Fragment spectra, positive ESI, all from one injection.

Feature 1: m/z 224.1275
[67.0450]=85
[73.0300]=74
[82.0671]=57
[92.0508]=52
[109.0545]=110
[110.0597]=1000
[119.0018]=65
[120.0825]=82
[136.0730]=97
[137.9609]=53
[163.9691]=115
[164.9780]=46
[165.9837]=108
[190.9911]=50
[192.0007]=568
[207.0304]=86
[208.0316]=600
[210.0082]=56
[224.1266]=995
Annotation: Ion formula probably C12H18NO3+. RT 506 s.

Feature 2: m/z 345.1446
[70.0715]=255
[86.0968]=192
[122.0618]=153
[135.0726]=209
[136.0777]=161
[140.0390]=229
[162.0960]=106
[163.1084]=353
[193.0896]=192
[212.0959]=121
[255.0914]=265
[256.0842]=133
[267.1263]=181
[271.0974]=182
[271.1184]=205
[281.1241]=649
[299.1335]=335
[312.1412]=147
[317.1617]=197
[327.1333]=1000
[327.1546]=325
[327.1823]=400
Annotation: Ion formula probably C18H21N2O5+. This scan alone may not settle the call. Estimated probability 0.61. RT 508 s.
Peak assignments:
- 86.0968 C5H12N+
- 163.1084 C6H15N2O3+
- 193.0896 C14H11N+•
- 212.0959 C13H12N2O+•
- 255.0914 C18H11N2+ loss of H10O5
- 256.0842 C14H12N2O3+•
- 267.1263 C17H17NO2+•
- 271.0974 C16H15O4+ loss of C2H6N2O
- 281.1241 C14H19NO5+•
- 327.1333 C18H19N2O4+ loss of H2O

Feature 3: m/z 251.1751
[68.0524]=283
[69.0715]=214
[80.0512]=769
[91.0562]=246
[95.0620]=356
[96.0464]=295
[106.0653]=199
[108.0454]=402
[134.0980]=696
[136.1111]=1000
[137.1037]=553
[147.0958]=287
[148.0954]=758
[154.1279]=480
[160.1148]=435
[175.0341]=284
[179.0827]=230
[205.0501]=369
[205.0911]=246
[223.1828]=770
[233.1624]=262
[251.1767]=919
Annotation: Small ions: 108.0454 C6H6NO+, 106.0653 C7H8N+. Formula: undetermined. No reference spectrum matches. RT 506 s.

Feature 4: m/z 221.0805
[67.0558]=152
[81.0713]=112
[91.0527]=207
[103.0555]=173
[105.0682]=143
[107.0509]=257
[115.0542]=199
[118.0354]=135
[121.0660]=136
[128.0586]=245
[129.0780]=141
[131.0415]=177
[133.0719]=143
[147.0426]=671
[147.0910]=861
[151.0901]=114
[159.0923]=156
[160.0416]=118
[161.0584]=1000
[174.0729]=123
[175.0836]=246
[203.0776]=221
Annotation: Composition C12H13O4+; not identified further. This scan alone may not settle the call. Much of the strong signal is not assigned to this ion. RT 508 s.

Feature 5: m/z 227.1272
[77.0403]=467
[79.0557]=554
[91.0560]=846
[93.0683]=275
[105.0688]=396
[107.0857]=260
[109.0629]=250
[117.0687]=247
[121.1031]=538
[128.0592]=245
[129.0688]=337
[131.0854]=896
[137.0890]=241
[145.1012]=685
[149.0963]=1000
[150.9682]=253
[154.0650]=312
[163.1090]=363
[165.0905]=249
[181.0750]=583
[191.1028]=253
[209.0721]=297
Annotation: Composition C12H19O4+; not identified further. This scan alone may not settle the call. Much of the strong signal is not assigned to this ion. RT 509 s.

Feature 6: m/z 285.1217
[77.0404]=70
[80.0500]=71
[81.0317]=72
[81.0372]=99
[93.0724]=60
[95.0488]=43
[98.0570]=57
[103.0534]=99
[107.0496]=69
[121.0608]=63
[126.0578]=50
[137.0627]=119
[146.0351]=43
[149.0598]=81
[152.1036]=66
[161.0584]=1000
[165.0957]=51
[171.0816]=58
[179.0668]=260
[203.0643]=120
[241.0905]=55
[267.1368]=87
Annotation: C16H17N2O3+; most likely C16H16N2O3 as [M+H]+. No structure assigned. RT 506 s.

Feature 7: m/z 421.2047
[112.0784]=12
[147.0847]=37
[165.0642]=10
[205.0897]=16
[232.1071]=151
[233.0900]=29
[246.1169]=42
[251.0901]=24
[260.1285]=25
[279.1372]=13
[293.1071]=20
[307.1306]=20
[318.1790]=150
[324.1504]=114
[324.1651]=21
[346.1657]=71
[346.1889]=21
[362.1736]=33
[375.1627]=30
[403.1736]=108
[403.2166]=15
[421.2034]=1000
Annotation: C18H30N4NaO6+; most likely C18H30N4O6 as [M+Na]+. No structure assigned. Another ion of the same compound would help confirm this. Estimated probability 0.81. RT 508 s.
Peak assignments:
- 165.0642 C6H10N2NaO2+
- 205.0897 C4H14N4NaO4+
- 233.0900 C10H14N2NaO3+
- 260.1285 C15H18NO3+
- 307.1306 C15H19N2O5+
- 318.1790 C15H25N3NaO3+
- 346.1889 C17H27N2NaO4+•
- 362.1736 C18H24N3O5+ loss of H6NNaO
- 375.1627 C16H24N4NaO5+ loss of C2H6O
- 421.2034 C18H30N4NaO6+ precursor

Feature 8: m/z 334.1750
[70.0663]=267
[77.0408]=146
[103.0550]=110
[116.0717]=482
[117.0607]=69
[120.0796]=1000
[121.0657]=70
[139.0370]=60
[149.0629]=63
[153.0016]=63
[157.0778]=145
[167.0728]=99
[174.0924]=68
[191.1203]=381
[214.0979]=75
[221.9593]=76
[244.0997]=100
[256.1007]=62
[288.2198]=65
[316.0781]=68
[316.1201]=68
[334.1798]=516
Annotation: Small ions: 121.0657 C8H9O+, 116.0717 C5H10NO2+, 103.0550 C8H7+, 70.0663 C4H8N+. Often a marker: 70.0663 (proline immonium); isomers are possible. Formula: undetermined. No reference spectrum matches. RT 509 s.

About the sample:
Source given for the study: vinegar
Acquired on: Agilent 5977B,  TripleTOF5600
Material: commercial vinegar
Title: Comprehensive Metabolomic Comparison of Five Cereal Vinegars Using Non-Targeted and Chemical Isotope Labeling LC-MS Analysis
